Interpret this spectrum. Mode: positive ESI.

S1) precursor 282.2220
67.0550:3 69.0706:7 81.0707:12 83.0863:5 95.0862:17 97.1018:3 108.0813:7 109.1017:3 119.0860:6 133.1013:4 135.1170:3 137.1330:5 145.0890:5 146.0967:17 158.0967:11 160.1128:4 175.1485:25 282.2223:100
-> Best ion formula, uncertain: C20H28N+. Retention time: 5.3 min.
Annotated peaks: m/z 67.0550 C5H7+; m/z 69.0706 C5H9+; m/z 81.0707 C6H9+; m/z 83.0863 C6H11+ (loss of C14H17N); m/z 95.0862 C7H11+ (loss of C13H17N); m/z 97.1018 C7H13+ (loss of C13H15N); m/z 108.0813 C7H10N+ (loss of C13H18); m/z 109.1017 C8H13+ (loss of C12H15N); m/z 119.0860 C9H11+ (loss of C11H17N); m/z 133.1013 C10H13+ (loss of C10H15N); m/z 135.1170 C10H15+ (loss of C10H13N); m/z 137.1330 C10H17+ (loss of C10H11N); m/z 146.0967 C10H12N+ (loss of C10H16); m/z 158.0967 C11H12N+ (loss of C9H16); m/z 160.1128 C11H14N+ (loss of C9H14); m/z 175.1485 C13H19+ (loss of C7H9N); m/z 282.2223 C20H28N+ precursor

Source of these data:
Source: Homo sapiens
Mass spectrometer: Q-Exactive
Preparation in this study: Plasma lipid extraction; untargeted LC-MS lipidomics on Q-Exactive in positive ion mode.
Material: plasma
Method: positive mode LC-MS, Q-Exactive
Clinical group: normal control
Project: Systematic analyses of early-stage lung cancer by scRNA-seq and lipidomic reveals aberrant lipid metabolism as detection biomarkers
